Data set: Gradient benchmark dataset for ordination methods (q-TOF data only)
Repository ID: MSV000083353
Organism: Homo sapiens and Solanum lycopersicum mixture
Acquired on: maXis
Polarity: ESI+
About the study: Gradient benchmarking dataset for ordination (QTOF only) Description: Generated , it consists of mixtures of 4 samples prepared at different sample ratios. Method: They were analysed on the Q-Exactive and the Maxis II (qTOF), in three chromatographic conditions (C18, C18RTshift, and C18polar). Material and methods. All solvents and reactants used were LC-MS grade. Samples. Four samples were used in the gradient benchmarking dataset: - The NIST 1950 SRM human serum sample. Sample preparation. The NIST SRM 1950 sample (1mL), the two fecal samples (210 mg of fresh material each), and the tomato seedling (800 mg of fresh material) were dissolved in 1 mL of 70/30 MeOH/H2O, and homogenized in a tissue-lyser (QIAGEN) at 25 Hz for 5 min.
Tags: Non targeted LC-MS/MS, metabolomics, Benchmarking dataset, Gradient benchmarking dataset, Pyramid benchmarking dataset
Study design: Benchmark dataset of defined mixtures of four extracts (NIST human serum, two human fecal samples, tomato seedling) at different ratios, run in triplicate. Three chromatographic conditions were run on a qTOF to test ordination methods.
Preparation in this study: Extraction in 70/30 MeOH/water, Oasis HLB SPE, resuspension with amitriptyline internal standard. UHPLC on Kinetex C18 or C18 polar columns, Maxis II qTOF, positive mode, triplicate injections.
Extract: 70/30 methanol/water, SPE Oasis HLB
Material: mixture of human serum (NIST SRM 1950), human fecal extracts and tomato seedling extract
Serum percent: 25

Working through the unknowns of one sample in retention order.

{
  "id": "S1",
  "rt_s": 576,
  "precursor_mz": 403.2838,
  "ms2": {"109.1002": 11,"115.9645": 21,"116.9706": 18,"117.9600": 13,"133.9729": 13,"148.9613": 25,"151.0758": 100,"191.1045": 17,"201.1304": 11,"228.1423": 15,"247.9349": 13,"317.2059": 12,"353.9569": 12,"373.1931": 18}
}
Best ion formula, uncertain: C25H39O4+. This scan alone may not settle the call. Some main peaks are unassigned, so the spectrum may be mixed.

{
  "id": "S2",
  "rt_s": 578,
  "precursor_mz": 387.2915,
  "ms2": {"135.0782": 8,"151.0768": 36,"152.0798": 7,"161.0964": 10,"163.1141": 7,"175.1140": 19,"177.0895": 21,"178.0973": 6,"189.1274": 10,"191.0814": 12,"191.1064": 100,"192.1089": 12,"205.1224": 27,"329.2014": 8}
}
Best ion formula, uncertain: C25H39O3+. This scan alone may not settle the call.
Structure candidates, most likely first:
- 11'-Carboxy-gamma-chromanol, Cc1c(O)cc2c(c1C)OC(C)(CCCC(C)CCCC(C)CCC(=O)O)CC2 as [M+H-H2O]+: 8%
- CCCCCCCC=CCC1(C)CCc2c(C)c(OC(C)=O)c(C)c(C)c2O1 as [M+H]+: 7%
- CC(=O)C(C)CCCC(C)=CCCC1(C)CCc2c(C)c(O)c(C)c(C)c2O1 as [M+H]+: 4%
- not listed: 81%

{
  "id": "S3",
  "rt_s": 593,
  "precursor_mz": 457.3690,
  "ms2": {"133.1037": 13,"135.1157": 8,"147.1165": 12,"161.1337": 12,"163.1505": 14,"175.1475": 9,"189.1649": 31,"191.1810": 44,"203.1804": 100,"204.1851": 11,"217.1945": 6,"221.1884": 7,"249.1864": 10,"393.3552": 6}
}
Fragments: 203.1804 C15H23+, 189.1649 C14H21+, 161.1337 C12H17+, 147.1165 C11H15+. [M+H]+ of C30H48O3; a weak lead is Oleanolic acid, CC1(C)CCC2(C(=O)O)CCC3(C)C(=CCC4C5(C)CCC(O)C(C)(C)C5CCC43C)C2C1 or something close to it.
Structure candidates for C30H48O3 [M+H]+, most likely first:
- Oleanolic acid, CC1(C)CCC2(C(=O)O)CCC3(C)C(=CCC4C5(C)CCC(O)C(C)(C)C5CCC43C)C2C1: 11%
- Ursolic acid, CC1CCC2(C(=O)O)CCC3(C)C(=CCC4C5(C)CCC(O)C(C)(C)C5CCC43C)C2C1C: 11%
- Katonic acid, CC1(C(=O)O)CCC2(C)CCC3(C)C(=CCC4C5(C)CCC(O)C(C)(C)C5CCC43C)C2C1: 7%
- Ursolic acid (Malol), CC1CC(C(=O)O)C2CCC3(C)C(=CCC4C5(C)CCC(O)C(C)(C)C5CCC43C)C2C1C: 5%
- Oleanolic Acid (Caryophyllin), CC1(C)CC(C(=O)O)C2CCC3(C)C(=CCC4C5(C)CCC(O)C(C)(C)C5CCC43C)C2C1: 5%
- not listed: 61%

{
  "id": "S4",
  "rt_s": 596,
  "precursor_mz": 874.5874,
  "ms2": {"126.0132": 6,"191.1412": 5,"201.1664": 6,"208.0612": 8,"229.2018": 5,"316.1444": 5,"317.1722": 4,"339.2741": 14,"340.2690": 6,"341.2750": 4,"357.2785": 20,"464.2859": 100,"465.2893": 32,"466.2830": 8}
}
Peaks explained: 357.2785 C24H37O2+, 339.2741 C21H39OS+, 208.0612 C10H10NO4+. [M+H]+ of C50H83NO9S; a weak lead is CC(CCC(=O)OC1CCC2(C)C(C1)CC(O)C1C2CCC2(C)C(C(C)CCC(=O)NCCS(=O)(=O)O)CCC12)C1CCC2C3C(O)CC4CC(O)CCC4(C)C3CCC12C or something close to it. Class: Steroids and steroid derivatives.
Structure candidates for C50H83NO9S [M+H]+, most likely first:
- CC(CCC(=O)OC1CCC2(C)C(CCC3C2CC(O)C2(C)C(C(C)CCC(=O)NCCS(=O)(=O)O)CCC32)C1)C1CCC2C3C(O)CC4CC(O)CCC4(C)C3CCC12C: 21%
- CC(CCC(=O)OC1CCC2(C)C(C1)CC(O)C1C2CCC2(C)C(C(C)CCC(=O)NCCS(=O)(=O)O)CCC12)C1CCC2C3C(O)CC4CC(O)CCC4(C)C3CCC12C: 15%
- CC(CCC(=O)OC1CCC2(C)C(CCC3C2CC(O)C2(C)C(C(C)CCC(=O)NCCS(=O)(=O)O)CCC32)C1)C1CCC2C3CCC4CC(O)CCC4(C)C3CC(O)C12C (in silico): 4%
- CC(CCC(=O)OC1CC2CC(O)CCC2(C)C2CCC3(C)C(C(C)CCC(=O)NCCS(=O)(=O)O)CCC3C12)C1CCC2C3C(O)CC4CC(O)CCC4(C)C3CCC12C: 3%
- not listed: 57%

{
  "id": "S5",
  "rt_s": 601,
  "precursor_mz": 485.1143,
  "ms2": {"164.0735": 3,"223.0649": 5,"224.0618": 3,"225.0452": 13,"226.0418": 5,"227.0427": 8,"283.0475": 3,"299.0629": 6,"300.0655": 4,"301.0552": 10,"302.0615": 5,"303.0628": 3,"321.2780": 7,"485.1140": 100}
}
Best ion formula, uncertain: C23H21F3N2NaO3S+. This ion alone may not settle the call.

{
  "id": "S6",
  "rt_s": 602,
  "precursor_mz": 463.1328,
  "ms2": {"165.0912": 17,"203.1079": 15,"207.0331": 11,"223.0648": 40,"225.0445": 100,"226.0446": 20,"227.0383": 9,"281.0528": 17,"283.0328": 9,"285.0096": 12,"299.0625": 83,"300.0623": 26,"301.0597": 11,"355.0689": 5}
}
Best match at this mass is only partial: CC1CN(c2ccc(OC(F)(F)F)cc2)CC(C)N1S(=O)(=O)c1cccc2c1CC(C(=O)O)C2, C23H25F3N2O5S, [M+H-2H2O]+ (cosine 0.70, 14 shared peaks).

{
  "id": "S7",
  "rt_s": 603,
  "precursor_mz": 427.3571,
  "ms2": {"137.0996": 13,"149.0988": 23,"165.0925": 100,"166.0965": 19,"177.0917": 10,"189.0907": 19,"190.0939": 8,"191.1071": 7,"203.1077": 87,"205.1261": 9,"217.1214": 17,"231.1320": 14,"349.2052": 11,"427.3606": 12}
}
Best ion formula, uncertain: C29H47O2+. This ion alone may not settle the call.

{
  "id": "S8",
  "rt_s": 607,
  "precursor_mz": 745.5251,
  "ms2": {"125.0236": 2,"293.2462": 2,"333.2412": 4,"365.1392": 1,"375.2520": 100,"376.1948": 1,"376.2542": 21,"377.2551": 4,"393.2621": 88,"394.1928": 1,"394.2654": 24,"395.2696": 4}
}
Candidate ion formulas, none certain: C37H78O12P+ (97% of fragment height).

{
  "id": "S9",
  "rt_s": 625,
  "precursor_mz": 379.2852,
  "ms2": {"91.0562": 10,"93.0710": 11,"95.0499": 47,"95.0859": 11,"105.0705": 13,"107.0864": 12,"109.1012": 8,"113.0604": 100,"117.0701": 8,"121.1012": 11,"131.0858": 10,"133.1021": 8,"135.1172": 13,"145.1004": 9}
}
Peaks explained: 135.1172 C10H15+, 113.0604 C6H9O2+, 107.0864 C8H11+, 105.0705 C8H9+, 95.0499 C6H7O+, 93.0710 C7H9+. Likely formula C23H38O4 ([M+H]+, ion C23H39O4+).
Structure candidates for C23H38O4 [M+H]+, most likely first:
- Persenone A, CCCCCC=CCC=CCCCCCC=CC(=O)CC(O)COC(C)=O: 49%
- not listed: 51%

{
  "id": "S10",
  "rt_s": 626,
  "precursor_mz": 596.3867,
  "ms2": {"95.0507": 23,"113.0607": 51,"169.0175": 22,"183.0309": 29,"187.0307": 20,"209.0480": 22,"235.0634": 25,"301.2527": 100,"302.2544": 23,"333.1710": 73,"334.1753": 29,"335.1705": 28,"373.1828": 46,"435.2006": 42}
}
By mass alone: 113.0607 C6H9O2+.

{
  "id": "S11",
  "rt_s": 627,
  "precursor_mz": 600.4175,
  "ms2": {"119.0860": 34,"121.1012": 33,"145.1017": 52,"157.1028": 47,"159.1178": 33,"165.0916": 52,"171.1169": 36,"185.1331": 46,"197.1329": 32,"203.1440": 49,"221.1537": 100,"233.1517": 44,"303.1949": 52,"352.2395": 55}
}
By mass alone: 171.1169 C13H15+, 159.1178 C12H15+, 145.1017 C11H13+, 121.1012 C9H13+, 119.0860 C9H11+.

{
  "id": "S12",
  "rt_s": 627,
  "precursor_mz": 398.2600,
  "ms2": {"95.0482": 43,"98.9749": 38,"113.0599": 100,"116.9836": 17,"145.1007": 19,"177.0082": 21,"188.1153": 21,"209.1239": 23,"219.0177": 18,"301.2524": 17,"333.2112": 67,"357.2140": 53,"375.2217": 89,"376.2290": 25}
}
By mass alone: 145.1007 C11H13+.

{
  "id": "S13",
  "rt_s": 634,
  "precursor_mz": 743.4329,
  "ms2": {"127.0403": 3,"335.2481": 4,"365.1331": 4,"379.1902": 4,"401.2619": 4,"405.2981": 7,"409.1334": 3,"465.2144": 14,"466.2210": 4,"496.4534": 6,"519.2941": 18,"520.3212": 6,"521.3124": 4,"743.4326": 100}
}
Unknown.

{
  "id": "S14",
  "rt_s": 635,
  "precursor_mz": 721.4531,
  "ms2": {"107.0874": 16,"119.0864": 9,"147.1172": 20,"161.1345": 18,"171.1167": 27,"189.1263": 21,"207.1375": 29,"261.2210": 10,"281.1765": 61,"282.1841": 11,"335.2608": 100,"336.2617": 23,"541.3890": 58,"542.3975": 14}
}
Precursor loses C6H12O6 to 541.3890. By mass alone: 171.1167 C13H15+, 147.1172 C11H15+, 119.0864 C9H11+.

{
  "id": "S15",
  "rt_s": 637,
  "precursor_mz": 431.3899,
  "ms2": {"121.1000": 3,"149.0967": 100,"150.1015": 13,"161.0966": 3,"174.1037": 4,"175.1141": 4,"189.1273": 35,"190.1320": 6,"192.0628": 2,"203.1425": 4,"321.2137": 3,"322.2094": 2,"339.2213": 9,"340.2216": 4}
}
[M+H]+ of C29H50O2; a weak lead is alpha-Tocopherol, Cc1c(C)c2c(c(C)c1O)CCC(C)(CCCC(C)CCCC(C)CCCC(C)C)O2 or something close to it. This scan alone may not settle the call.
Structure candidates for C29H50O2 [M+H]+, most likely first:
- alpha-Tocopherol, Cc1c(C)c2c(c(C)c1O)CCC(C)(CCCC(C)CCCC(C)CCCC(C)C)O2: 6%
- Cc1cc(C)c2c(c1C)OC(C)(CCCC(C)CCCC(C)CCCC(C)C)C(O)C2: 5%
- Cc1cc(C)c2c(c1C)OC(C)(CCCC(C)CCCC(C)CCCC(C)CO)CC2 (in silico): 5%
- Cc1c(C)c2c(c(C)c1O)CC(C)(CCCC(C)CCCC(C)CCCC(C)C)OC2: 4%
- not listed: 80%
